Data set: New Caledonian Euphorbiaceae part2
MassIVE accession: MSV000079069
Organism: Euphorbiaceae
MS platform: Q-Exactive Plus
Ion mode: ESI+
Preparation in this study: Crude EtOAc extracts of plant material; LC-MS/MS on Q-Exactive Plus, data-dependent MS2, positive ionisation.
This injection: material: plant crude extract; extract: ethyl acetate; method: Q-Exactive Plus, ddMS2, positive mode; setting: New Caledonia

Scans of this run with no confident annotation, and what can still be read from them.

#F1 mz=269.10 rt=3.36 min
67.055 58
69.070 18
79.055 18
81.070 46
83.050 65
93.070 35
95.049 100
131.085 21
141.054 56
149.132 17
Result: By mass alone: 141.054 C7H9O3+, 95.049 C6H7O+, 93.070 C7H9+, 83.050 C5H7O+, 81.070 C6H9+, 79.055 C6H7+, 69.070 C5H9+, 67.055 C5H7+. No confident formula. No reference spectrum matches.

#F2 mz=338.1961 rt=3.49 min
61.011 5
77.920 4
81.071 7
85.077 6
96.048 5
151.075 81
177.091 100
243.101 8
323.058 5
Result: No confident formula. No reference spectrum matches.

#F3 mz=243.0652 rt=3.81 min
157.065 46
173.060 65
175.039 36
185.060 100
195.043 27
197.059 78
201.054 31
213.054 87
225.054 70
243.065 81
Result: By mass alone: 157.065 C11H9O+. No confident formula. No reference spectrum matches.

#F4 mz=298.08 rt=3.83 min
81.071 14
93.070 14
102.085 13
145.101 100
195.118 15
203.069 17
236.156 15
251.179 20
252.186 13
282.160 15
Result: By mass alone: 93.070 C7H9+. No confident formula. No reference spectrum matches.

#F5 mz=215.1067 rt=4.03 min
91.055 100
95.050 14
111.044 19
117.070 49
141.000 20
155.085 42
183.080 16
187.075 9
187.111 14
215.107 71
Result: By mass alone: 155.085 C12H11+, 117.070 C9H9+, 111.044 C6H7O2+, 95.050 C6H7O+, 91.055 C7H7+. No confident formula. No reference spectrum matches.

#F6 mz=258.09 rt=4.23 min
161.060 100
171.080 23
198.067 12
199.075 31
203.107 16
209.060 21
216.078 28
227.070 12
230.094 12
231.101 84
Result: No confident formula. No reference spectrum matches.

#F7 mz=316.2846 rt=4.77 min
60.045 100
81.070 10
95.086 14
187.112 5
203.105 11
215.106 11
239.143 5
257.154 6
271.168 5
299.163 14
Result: By mass alone: 95.086 C7H11+, 81.070 C6H9+. No confident formula. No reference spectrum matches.

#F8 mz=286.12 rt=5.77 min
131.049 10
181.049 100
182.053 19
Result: By mass alone: 131.049 C9H7O+. No confident formula. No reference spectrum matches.

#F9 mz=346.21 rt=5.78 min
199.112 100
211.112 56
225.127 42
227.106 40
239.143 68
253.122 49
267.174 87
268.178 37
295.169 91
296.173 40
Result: C21H29O4+; most likely C21H28O4 as [M+H]+. No structure assigned. What was isolated is the M+1 isotope of that ion.

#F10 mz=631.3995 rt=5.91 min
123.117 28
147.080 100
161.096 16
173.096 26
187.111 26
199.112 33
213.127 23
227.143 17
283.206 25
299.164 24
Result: By mass alone: 173.096 C12H13O+, 161.096 C11H13O+, 147.080 C10H11O+, 123.117 C9H15+. No confident formula. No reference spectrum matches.

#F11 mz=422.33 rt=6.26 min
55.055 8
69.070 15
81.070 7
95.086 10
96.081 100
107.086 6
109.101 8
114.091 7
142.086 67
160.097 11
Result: By mass alone: 142.086 C7H12NO2+, 114.091 C6H12NO+, 109.101 C8H13+, 107.086 C8H11+, 96.081 C6H10N+, 95.086 C7H11+, 81.070 C6H9+, 69.070 C5H9+. No confident formula. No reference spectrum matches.

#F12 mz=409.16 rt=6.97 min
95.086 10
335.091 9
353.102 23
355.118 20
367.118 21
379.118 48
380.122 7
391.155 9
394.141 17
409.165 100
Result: By mass alone: 95.086 C7H11+. No confident formula. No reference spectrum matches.

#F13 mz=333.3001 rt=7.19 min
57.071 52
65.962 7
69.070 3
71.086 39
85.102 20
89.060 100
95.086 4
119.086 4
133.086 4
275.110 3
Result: By mass alone: 89.060 C4H9O2+, 71.086 C5H11+. No confident formula. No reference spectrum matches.

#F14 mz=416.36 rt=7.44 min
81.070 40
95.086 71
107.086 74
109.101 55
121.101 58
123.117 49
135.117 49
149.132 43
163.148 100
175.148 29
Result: C28H47O2+; most likely C28H46O2 as [M+H]+. No structure assigned. What was isolated is the M+1 isotope of that ion.

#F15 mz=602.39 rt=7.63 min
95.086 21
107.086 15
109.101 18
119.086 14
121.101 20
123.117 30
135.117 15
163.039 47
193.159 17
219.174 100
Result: By mass alone: 135.117 C10H15+, 123.117 C9H15+, 121.101 C9H13+, 119.086 C9H11+, 109.101 C8H13+, 107.086 C8H11+, 95.086 C7H11+. No confident formula. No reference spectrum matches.

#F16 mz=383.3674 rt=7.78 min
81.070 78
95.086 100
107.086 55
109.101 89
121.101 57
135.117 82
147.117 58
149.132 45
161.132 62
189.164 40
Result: By mass alone: 161.132 C12H17+, 149.132 C11H17+, 147.117 C11H15+, 135.117 C10H15+, 121.101 C9H13+, 109.101 C8H13+, 107.086 C8H11+, 95.086 C7H11+, 81.070 C6H9+. No confident formula. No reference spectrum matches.

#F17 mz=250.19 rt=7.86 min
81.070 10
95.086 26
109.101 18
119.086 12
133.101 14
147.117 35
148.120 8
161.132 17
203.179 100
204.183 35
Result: By mass alone: 161.132 C12H17+, 147.117 C11H15+, 133.101 C10H13+, 119.086 C9H11+, 109.101 C8H13+, 95.086 C7H11+, 81.070 C6H9+. No confident formula. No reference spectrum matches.

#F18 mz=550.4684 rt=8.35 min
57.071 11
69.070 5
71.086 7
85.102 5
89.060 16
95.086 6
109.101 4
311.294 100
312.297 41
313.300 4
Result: By mass alone: 95.086 C7H11+, 89.060 C4H9O2+, 85.102 C6H13+, 71.086 C5H11+. No confident formula. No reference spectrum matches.
